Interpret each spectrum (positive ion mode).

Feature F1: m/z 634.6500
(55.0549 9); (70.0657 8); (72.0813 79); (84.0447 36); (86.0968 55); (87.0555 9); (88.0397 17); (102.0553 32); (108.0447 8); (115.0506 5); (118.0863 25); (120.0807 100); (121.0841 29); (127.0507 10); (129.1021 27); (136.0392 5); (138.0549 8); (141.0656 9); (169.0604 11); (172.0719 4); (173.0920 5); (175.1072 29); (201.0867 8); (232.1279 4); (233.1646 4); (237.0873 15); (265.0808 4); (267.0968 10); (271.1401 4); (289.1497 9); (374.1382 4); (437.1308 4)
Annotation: Candidate ion formulas, none certain: C42H84NO2+ (56% of fragment height). Under C42H84NO2+: main product ions: 120.0807 C8H10N+, 118.0863 C5H12NO2+, 102.0553 C4H8NO2+, 88.0397 C3H6NO2+, 86.0968 C5H12N+, 84.0447 C4H6NO+, 72.0813 C4H10N+, 70.0657 C4H8N+, 55.0549 C4H7+. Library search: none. It comes off at 3.5 min.

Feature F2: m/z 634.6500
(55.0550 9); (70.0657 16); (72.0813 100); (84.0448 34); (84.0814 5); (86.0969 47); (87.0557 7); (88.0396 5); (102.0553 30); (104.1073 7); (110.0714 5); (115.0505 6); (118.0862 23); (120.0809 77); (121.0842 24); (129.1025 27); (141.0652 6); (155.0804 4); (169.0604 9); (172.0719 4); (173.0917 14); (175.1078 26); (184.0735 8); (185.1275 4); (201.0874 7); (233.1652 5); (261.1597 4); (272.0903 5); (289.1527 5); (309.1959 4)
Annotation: Candidate ion formulas, none certain: C42H84NO2+ (58% of fragment height). Under C42H84NO2+: fragments: 120.0809 C8H10N+, 118.0862 C5H12NO2+, 104.1073 C5H14NO+, 102.0553 C4H8NO2+, 88.0396 C3H6NO2+, 86.0969 C5H12N+, 84.0814 C5H10N+, 84.0448 C4H6NO+, 72.0813 C4H10N+, 70.0657 C4H8N+, 55.0550 C4H7+. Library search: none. It comes off at 3.6 min.

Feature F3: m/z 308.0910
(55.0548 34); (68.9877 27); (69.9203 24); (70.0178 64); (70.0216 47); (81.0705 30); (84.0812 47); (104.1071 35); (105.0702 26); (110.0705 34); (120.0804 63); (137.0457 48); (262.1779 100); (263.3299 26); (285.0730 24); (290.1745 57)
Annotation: Ion formula probably C17H11N5Na+. A better scan would help confirm this. It comes off at 3.5 min.

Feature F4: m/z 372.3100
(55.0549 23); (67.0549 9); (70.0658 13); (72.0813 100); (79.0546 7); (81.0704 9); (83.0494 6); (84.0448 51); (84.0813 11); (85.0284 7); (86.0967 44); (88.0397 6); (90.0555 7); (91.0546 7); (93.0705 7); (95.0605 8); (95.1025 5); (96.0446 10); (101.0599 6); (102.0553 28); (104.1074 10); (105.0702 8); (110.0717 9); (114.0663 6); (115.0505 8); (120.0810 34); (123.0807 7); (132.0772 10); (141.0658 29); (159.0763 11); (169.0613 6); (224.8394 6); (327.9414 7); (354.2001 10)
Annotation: Ion formula probably C21H42NO4+. The call may need more than this one scan. It comes off at 3.6 min.
Peak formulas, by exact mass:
- 55.0549 C4H7+
- 67.0549 C5H7+
- 70.0658 C4H8N+
- 72.0813 C4H10N+
- 79.0546 C6H7+
- 81.0704 C6H9+
- 83.0494 C5H7O+
- 84.0448 C4H6NO+
- 84.0813 C5H10N+
- 85.0284 C4H5O2+
- 86.0967 C5H12N+
- 88.0397 C3H6NO2+
- 90.0555 C3H8NO2+
- 91.0546 C7H7+
- 93.0705 C7H9+
- 96.0446 C5H6NO+
- 101.0599 C5H9O2+
- 102.0553 C4H8NO2+
- 104.1074 C5H14NO+
- 105.0702 C8H9+
- 120.0810 C8H10N+
- 123.0807 C8H11O+

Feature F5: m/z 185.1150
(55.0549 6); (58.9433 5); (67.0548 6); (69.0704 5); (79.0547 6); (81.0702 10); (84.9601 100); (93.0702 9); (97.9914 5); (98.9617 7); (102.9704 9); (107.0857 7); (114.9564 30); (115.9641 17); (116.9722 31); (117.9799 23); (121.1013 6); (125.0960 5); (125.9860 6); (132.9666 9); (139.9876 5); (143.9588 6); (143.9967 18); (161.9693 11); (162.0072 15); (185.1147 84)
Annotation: Likely inorganic or metal-containing ion. A better scan would help confirm this. It comes off at 3.5 min.

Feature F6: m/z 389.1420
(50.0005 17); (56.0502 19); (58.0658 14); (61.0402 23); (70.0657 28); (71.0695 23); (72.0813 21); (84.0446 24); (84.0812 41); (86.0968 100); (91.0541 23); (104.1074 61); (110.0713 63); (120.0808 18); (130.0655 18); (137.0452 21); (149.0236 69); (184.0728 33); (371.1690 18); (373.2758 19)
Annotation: Small ions: 130.0655 C9H8N+, 104.1074 C5H14NO+, 86.0968 C5H12N+, 84.0812 C5H10N+, 84.0446 C4H6NO+, 72.0813 C4H10N+, 70.0657 C4H8N+, 58.0658 C3H8N+, 56.0502 C3H6N+. No formula scored well. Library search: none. It comes off at 3.5 min.

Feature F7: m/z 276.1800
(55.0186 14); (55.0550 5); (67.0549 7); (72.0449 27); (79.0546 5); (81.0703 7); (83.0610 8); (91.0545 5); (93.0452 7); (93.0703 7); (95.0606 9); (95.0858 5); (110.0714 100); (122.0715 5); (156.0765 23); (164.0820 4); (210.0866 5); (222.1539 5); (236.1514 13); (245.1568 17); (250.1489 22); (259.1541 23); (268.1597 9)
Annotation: Likely formula C13H25NO5 ([M+H]+, ion C13H26NO5+). A better scan would help confirm this. It comes off at 3.6 min.
Peak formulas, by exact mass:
- 55.0186 C3H3O+
- 55.0550 C4H7+
- 67.0549 C5H7+
- 72.0449 C3H6NO+
- 79.0546 C6H7+ (C7H19NO5 lost)
- 81.0703 C6H9+ (C7H17NO5 lost)
- 91.0545 C7H7+ (C6H19NO5 lost)
- 93.0703 C7H9+ (C6H17NO5 lost)
- 95.0858 C7H11+ (C6H15NO5 lost)
- 236.1514 C10H22NO5+ (C3H4 lost)
- 259.1541 C13H23O5+ (NH3 lost)

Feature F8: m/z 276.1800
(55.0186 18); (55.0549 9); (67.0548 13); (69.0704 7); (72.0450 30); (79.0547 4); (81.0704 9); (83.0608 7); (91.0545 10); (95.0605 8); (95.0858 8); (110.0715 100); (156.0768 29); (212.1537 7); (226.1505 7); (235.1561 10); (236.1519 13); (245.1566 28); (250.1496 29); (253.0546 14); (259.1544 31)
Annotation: Likely formula C13H25NO5 ([M+H]+, ion C13H26NO5+). A better scan would help confirm this. It comes off at 3.6 min.
Peak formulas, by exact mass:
- 55.0186 C3H3O+
- 55.0549 C4H7+
- 67.0548 C5H7+
- 69.0704 C5H9+
- 72.0450 C3H6NO+
- 79.0547 C6H7+ (C7H19NO5 lost)
- 81.0704 C6H9+ (C7H17NO5 lost)
- 91.0545 C7H7+ (C6H19NO5 lost)
- 95.0858 C7H11+ (C6H15NO5 lost)
- 235.1561 C11H23O5+ (C2H3N lost)
- 236.1519 C10H22NO5+ (C3H4 lost)
- 259.1544 C13H23O5+ (NH3 lost)

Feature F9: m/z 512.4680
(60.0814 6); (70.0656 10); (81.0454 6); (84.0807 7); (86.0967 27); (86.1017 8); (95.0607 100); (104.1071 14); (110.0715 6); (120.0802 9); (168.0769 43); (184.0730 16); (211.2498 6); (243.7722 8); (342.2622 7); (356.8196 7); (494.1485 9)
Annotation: Small ions: 104.1071 C5H14NO+, 95.0607 C5H7N2+, 86.0967 C5H12N+, 84.0807 C5H10N+, 81.0454 C4H5N2+, 70.0656 C4H8N+, 60.0814 C3H10N+. No formula scored well. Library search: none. It comes off at 3.5 min.

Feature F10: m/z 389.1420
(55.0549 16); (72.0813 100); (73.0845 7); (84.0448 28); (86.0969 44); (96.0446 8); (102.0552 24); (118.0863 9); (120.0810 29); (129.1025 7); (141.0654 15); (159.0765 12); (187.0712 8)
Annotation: Small ions: 120.0810 C8H10N+, 118.0863 C5H12NO2+, 102.0552 C4H8NO2+, 86.0969 C5H12N+, 84.0448 C4H6NO+, 72.0813 C4H10N+, 55.0549 C4H7+. No formula scored well. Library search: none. It comes off at 3.6 min.

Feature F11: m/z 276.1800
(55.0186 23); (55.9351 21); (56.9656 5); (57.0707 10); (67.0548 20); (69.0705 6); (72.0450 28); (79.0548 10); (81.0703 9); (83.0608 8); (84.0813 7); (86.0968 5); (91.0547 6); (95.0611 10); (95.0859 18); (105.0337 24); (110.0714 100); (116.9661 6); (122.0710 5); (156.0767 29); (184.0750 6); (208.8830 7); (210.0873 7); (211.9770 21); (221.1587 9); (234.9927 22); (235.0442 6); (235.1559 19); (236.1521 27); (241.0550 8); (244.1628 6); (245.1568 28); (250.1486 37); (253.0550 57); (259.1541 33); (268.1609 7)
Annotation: Ion formula C13H26NO5+; adduct and structure open. A better scan would help confirm this. It comes off at 3.5 min.

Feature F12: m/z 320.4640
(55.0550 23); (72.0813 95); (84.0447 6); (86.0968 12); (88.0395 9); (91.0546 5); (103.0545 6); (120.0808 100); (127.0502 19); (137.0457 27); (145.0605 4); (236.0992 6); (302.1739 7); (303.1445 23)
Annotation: Small ions: 120.0808 C8H10N+, 103.0545 C8H7+, 91.0546 C7H7+, 88.0395 C3H6NO2+, 86.0968 C5H12N+, 84.0447 C4H6NO+, 72.0813 C4H10N+, 55.0550 C4H7+. No formula scored well. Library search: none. It comes off at 3.6 min.

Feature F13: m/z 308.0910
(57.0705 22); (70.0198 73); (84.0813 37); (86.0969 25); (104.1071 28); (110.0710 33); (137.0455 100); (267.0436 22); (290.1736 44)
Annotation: Ion formula probably C17H11N5Na+. A better scan would help confirm this. It comes off at 3.5 min.

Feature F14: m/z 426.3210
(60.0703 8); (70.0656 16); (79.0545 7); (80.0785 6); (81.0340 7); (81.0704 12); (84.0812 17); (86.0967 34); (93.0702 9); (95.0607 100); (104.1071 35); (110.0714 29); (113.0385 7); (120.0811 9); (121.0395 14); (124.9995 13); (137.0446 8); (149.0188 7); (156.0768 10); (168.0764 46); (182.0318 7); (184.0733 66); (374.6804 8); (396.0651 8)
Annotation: Small ions: 120.0811 C8H10N+, 104.1071 C5H14NO+, 95.0607 C5H7N2+, 93.0702 C7H9+, 86.0967 C5H12N+, 84.0812 C5H10N+, 81.0704 C6H9+, 79.0545 C6H7+, 70.0656 C4H8N+. No formula scored well. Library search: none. It comes off at 3.5 min.

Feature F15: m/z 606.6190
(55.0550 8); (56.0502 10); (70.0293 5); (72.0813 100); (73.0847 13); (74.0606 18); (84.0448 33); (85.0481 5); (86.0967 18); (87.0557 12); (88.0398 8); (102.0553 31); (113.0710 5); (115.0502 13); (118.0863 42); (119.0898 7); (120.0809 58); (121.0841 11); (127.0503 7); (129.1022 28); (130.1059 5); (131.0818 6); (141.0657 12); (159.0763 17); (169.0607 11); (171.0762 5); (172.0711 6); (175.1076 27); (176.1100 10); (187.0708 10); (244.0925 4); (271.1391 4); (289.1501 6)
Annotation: Candidate ion formulas, none certain: C40H80NO2+ (55% of fragment height). Under C40H80NO2+: peaks explained: 120.0809 C8H10N+, 118.0863 C5H12NO2+, 102.0553 C4H8NO2+, 88.0398 C3H6NO2+, 86.0967 C5H12N+, 84.0448 C4H6NO+, 74.0606 C3H8NO+, 72.0813 C4H10N+, 70.0293 C3H4NO+, 56.0502 C3H6N+, 55.0550 C4H7+. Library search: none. It comes off at 3.6 min.

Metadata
Organism: Papio
Mass spectrometer: Q Exactive
Preparation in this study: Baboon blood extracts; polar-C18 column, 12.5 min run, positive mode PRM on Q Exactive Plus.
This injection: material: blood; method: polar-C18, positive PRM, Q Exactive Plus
Dataset: Massive UTEP BB Pos PRM 04192019
MassIVE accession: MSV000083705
